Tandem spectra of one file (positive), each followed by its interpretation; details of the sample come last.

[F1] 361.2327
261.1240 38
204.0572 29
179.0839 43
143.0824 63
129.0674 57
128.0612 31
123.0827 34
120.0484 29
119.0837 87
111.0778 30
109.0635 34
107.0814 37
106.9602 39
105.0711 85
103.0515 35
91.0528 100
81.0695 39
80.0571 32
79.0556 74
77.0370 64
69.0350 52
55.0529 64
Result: Ion formula probably C22H33O4+. This scan alone may not settle the call. Some main peaks are unassigned, so the spectrum may be mixed. RT = 102 s

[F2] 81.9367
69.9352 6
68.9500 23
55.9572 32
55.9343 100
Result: Reads as inorganic or metal-containing ion. (p = 0.80). RT = 93 s

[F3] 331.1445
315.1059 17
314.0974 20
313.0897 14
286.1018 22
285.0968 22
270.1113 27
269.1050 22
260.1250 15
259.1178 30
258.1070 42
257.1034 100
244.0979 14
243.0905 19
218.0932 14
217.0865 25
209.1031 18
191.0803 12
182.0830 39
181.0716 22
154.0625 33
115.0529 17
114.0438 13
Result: No confident formula. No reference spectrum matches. RT = 90 s

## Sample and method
Sample origin: Antarctic bacteria
Mass spectrometer: Agilent QTOF
Title: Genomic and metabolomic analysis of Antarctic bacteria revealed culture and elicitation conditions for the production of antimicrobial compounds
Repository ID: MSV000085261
